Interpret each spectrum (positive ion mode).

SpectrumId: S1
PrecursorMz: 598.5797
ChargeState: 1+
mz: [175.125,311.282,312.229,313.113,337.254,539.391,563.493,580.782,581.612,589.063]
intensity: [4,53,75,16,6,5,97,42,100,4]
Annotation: Best ion formula, uncertain: C37H76NO4+. Some main peaks are unassigned, so the spectrum may be mixed. tR 24.6 min.

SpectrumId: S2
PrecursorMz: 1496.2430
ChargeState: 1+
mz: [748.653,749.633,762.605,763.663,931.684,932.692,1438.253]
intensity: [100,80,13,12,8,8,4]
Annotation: Best ion formula, uncertain: C84H173N2O14P2+. This ion alone may not settle the call. Some main peaks are unassigned, so the spectrum may be mixed. tR 23.0 min.

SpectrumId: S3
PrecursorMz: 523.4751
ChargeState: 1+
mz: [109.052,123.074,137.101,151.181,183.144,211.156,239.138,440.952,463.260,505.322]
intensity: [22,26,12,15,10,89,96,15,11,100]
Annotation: Composition C33H63O4+; not identified further. This scan alone may not settle the call. Some main peaks are unassigned, so the spectrum may be mixed. tR 14.6 min.

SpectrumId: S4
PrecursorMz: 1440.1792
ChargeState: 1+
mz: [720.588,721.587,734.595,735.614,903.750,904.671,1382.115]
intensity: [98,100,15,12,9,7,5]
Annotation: Composition C80H165N2O14P2+; not identified further. This ion alone may not settle the call. Some main peaks are unassigned, so the spectrum may be mixed. tR 21.6 min.

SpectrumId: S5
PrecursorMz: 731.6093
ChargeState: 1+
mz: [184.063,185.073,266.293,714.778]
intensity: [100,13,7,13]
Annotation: Composition C41H84N2O6P+; not identified further. This scan alone may not settle the call. tR 20.5 min.

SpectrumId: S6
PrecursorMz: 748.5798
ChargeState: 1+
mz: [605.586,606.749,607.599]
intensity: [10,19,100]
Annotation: Best ion formula, uncertain: C41H81NO8P+. The selected precursor is its M+2 isotope peak. (p = 0.56). tR 22.6 min.

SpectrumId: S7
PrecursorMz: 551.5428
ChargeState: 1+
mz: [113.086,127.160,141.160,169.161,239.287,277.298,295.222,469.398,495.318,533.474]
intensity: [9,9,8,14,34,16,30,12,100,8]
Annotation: Best ion formula, uncertain: C36H71O3+. This ion alone may not settle the call. tR 24.9 min.

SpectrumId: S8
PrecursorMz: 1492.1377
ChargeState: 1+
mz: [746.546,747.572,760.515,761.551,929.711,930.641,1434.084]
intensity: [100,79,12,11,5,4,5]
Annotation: Best ion formula, uncertain: C82H161N2O16P2+. This ion alone may not settle the call. Some main peaks are unassigned, so the spectrum may be mixed. tR 19.7 min.

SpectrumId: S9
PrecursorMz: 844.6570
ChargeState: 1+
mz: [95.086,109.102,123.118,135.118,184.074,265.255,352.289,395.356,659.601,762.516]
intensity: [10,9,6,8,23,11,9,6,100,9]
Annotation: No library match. Formula: undetermined. By mass alone: 135.118 C10H15+, 123.118 C9H15+, 109.102 C8H13+, 95.086 C7H11+. tR 21.1 min.

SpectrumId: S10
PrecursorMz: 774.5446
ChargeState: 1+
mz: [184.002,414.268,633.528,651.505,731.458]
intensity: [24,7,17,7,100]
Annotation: Best ion formula, uncertain: C43H78NNaO7P+. This scan alone may not settle the call. Some main peaks are unassigned, so the spectrum may be mixed. tR 22.1 min.

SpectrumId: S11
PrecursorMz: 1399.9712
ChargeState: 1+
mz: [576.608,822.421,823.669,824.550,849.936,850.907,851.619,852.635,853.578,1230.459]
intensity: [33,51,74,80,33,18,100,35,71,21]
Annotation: Best ion formula, uncertain: C77H141O17P2+. This ion alone may not settle the call. Some main peaks are unassigned, so the spectrum may be mixed. tR 24.8 min.

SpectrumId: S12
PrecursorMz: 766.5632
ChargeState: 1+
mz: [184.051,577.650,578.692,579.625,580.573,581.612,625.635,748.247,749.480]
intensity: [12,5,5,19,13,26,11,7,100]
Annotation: Best ion formula, uncertain: C40H81NO10P+. Some main peaks are unassigned, so the spectrum may be mixed. tR 17.2 min.

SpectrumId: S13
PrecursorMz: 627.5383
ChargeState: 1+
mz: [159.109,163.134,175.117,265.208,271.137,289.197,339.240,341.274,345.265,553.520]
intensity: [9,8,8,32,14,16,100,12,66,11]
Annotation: Composition C41H71O4+; not identified further. This scan alone may not settle the call. Some main peaks are unassigned, so the spectrum may be mixed. tR 16.4 min.

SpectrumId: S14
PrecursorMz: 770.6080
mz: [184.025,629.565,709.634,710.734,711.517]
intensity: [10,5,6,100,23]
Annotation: Best ion formula, uncertain: C44H85NO7P+. This scan alone may not settle the call. Some main peaks are unassigned, so the spectrum may be mixed. tR 21.8 min.

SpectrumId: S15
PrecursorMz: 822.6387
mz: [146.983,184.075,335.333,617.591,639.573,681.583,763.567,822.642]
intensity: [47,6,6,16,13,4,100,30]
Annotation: Ion C46H90NNaO7P+, likely [M+Na]+ of C46H90NO7P; structure open. (p = 0.74). tR 24.0 min.
Peaks: 822.642 precursor; 763.567 C43H81NaO7P+ loss of C3H9N; 617.591 C41H77O3+; 335.333 C23H43O+; 146.983 C2H5NaO4P+

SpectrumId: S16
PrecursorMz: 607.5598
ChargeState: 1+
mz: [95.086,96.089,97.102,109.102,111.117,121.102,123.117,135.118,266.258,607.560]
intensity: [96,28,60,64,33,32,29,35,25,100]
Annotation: Best ion formula, uncertain: C39H73O4+. The selected precursor is its M+2 isotope peak. (p = 0.80). tR 18.9 min.

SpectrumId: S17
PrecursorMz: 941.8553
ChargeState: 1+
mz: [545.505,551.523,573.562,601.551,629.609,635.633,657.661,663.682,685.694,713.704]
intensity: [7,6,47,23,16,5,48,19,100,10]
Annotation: Composition C59H114NaO6+; not identified further. This scan alone may not settle the call. tR 30.1 min.

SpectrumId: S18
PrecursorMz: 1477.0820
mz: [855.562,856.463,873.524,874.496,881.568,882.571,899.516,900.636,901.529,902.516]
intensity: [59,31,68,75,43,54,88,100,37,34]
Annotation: Best ion formula, uncertain: C81H154NO17P2+. The selected precursor is its M+2 isotope peak. tR 26.0 min.

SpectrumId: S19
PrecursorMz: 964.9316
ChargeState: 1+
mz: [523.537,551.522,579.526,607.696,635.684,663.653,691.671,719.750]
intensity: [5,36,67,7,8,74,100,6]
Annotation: Composition C61H122NO6+; not identified further. tR 30.6 min.

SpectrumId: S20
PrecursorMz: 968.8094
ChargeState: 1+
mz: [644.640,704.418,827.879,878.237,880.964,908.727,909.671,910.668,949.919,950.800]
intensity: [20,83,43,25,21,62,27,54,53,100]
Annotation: Best ion formula, uncertain: C57H111NO8P+. tR 27.0 min.

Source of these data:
Species: Homo sapiens
Mass spectrometer: LTQ Orbitrap Velos
Study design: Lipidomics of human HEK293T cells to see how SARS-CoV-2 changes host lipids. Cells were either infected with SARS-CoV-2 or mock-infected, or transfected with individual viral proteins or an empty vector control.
Run details: treatment: viral protein N plasmid; strain: HEK293T; time: 48 h; material: cells
Dataset: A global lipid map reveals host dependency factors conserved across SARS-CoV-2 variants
